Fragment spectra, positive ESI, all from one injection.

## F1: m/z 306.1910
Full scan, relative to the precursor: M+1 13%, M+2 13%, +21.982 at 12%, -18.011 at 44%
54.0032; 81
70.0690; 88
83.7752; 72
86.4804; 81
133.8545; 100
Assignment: Tentative composition C14H28NO6+. A better scan would help confirm this. Much of the strong signal is not assigned to this ion. Eluted at 1122 s. CE 30.

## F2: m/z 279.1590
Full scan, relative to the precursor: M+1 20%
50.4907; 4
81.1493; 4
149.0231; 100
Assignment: The ion is C16H23O4+. Likely class: Benzene and substituted derivatives. A better scan would help confirm this. Confidence 0.98. Eluted at 1125 s. CE 30.
Possible structures for C16H22O4 [M+H]+ (probability): 0.29 Dibutyl phthalate, CCCCOC(=O)c1ccccc1C(=O)OCCCC; 0.07 Diisobutyl phthalate, CC(C)COC(=O)c1ccccc1C(=O)OCC(C)C; 0.06 Octyl hydrogen phthalate, CCCCCCCCOC(=O)c1ccccc1C(=O)O; 0.58 not listed
Peak formulas, by exact mass: 149.0231 C8H5O3+

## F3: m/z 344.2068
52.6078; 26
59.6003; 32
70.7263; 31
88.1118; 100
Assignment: Tentative composition C17H30NO6+. This ion alone may not settle the call. Confidence 0.76. The spectrum may be mixed. Eluted at 1124 s. CE 30.
Peak formulas, by exact mass: 88.1118 C5H14N+

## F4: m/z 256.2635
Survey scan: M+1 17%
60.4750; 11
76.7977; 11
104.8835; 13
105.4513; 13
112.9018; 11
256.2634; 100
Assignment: Tentative composition C16H34NO+. May be an in-source fragment. Eluted at 1122 s. CE 30.

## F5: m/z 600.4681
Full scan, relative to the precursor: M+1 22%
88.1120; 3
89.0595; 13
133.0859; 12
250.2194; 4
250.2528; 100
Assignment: Tentative composition C30H66NO10+. Confidence 0.61. Eluted at 1123 s. CE 30.
Peak formulas, by exact mass: 89.0595 C4H9O2+; 133.0859 C6H13O3+; 250.2528 C17H32N+

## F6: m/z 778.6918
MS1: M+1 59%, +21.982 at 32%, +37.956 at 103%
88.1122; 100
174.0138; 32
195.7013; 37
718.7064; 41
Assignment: Tentative composition C48H92NO6+. Confidence 0.89. Eluted at 1123 s. CE 30.

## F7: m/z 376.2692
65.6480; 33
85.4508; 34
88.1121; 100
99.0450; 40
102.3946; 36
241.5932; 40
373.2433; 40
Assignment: Tentative composition C19H38NO6+. The spectrum may be mixed. Eluted at 1123 s. CE 30.

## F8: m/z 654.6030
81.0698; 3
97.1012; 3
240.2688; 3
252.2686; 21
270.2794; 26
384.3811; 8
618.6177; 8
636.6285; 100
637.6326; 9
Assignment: The ion is C40H80NO5+. Much of the strong signal is not assigned to this ion. The spectrum may be mixed. Eluted at 1122 s. CE 30.

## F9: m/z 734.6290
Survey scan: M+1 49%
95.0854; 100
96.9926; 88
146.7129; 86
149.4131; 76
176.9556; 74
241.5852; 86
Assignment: The ion is C45H84NO6+. A better scan would help confirm this. Much of the strong signal is not assigned to this ion. Eluted at 1123 s. CE 30.

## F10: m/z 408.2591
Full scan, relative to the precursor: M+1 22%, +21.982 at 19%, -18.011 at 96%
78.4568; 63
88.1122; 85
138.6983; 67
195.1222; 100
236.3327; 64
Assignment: Tentative composition C19H38NO8+. A better scan would help confirm this. Much of the strong signal is not assigned to this ion. Eluted at 1122 s. CE 30.

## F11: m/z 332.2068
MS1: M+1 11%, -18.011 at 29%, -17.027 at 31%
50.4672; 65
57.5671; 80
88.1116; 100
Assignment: Tentative composition C16H30NO6+. This ion alone may not settle the call. Much of the strong signal is not assigned to this ion. Eluted at 1122 s. CE 30.

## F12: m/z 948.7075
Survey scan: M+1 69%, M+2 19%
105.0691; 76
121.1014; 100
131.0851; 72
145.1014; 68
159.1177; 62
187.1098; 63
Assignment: C62H94NO6+; most likely C62H90O6 as [M+NH4]+. No structure assigned. Likely class: Glycerolipids. A better scan would help confirm this. Confidence 0.86. Eluted at 1121 s. CE 30.
Peak formulas, by exact mass: 105.0691 C8H9+; 121.1014 C9H13+; 131.0851 C10H11+; 145.1014 C11H13+

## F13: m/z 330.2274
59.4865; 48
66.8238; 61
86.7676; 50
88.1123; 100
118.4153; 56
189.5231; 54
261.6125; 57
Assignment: Tentative composition C17H32NO5+. A better scan would help confirm this. Much of the strong signal is not assigned to this ion. The spectrum may be mixed. Eluted at 1125 s. CE 30.

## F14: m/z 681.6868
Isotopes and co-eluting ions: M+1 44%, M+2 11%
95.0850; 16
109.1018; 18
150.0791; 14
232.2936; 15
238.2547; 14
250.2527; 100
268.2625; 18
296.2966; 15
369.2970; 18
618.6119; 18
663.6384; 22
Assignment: A weak lead: Cer 43:1;O2, C43H85NO3, [M+NH4]+. Confidence 0.63. Eluted at 1124 s. CE 30.
Peak formulas, by exact mass: 95.0850 C7H11+; 109.1018 C8H13+; 250.2527 C17H32N+; 268.2625 C17H34NO+

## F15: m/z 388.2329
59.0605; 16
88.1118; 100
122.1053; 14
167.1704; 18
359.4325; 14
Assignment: Tentative composition C19H34NO7+. A better scan would help confirm this. Confidence 0.84. The spectrum may be mixed. Eluted at 1124 s. CE 30.
Peak formulas, by exact mass: 88.1118 C5H14N+

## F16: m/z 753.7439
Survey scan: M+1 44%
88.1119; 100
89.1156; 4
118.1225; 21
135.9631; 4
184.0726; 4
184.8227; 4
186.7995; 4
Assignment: Small ions: 118.1225 C6H16NO+, 88.1119 C5H14N+. Ranked ion formulas (unconfirmed): C47H97N2O4+, score 0.42. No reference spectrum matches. Eluted at 1124 s. CE 30.

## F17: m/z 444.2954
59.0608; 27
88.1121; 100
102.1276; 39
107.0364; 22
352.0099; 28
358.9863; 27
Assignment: Small ions: 102.1276 C6H16N+, 88.1121 C5H14N+. Ranked ion formulas (unconfirmed): C23H42NO7+, score 0.37. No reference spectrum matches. The spectrum may be mixed. Eluted at 1125 s. CE 30.

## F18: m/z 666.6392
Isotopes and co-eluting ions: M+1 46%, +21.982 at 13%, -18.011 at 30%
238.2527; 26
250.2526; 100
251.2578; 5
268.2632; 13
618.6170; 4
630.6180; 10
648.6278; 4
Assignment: Likely the lipid Cer 42:1;O3 (C42H83NO4, [M+H]+). Confidence 0.88. Eluted at 1125 s. CE 30.
Peak formulas, by exact mass: 238.2527 C16H32N+; 250.2526 C17H32N+; 268.2632 C17H34NO+; 618.6170 C41H80NO2+ (loss of CH4O2); 630.6180 C42H80NO2+ (loss of 2 H2O)

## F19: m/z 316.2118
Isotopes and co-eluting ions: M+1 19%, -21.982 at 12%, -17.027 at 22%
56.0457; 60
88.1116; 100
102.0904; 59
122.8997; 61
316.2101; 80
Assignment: Tentative composition C16H30NO5+. A better scan would help confirm this. Confidence 0.86. Eluted at 1124 s. CE 30.
Peak formulas, by exact mass: 88.1116 C5H14N+; 102.0904 C5H12NO+; 316.2101 precursor

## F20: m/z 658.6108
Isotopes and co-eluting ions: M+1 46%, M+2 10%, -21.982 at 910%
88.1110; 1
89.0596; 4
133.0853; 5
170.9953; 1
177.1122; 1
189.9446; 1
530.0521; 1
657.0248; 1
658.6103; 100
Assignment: A weak lead: Cer 41:1;O2, C41H81NO3, [M+Na]+. Confidence 0.57. Eluted at 1124 s. CE 30.
Peak formulas, by exact mass: 88.1110 C5H14N+; 658.6103 precursor

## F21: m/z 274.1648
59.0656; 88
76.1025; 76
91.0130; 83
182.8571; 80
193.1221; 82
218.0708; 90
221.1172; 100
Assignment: Tentative composition C13H24NO5+. A better scan would help confirm this. The spectrum may be mixed. Eluted at 1122 s. CE 30.

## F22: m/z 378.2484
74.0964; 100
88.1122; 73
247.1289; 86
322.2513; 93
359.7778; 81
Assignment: Tentative composition C18H36NO7+. A better scan would help confirm this. Much of the strong signal is not assigned to this ion. The spectrum may be mixed. Eluted at 1125 s. CE 30.

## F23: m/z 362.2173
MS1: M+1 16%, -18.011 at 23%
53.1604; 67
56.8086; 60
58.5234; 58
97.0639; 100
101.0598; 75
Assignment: Tentative composition C17H32NO7+. A better scan would help confirm this. Much of the strong signal is not assigned to this ion. Eluted at 1125 s. CE 30.

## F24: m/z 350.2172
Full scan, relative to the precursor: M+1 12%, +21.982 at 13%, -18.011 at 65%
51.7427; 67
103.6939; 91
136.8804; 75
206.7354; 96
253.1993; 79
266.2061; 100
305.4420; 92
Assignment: The ion is C16H32NO7+. A better scan would help confirm this. Much of the strong signal is not assigned to this ion. Eluted at 1122 s. CE 30.

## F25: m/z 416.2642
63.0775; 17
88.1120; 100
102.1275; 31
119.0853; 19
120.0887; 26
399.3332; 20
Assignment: Small ions: 119.0853 C9H11+, 102.1275 C6H16N+, 88.1120 C5H14N+. No formula scored well. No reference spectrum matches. The spectrum may be mixed. Eluted at 1123 s. CE 30.

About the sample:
Acquired on: Thermo Orbitrap ID-X Tribrid
Sample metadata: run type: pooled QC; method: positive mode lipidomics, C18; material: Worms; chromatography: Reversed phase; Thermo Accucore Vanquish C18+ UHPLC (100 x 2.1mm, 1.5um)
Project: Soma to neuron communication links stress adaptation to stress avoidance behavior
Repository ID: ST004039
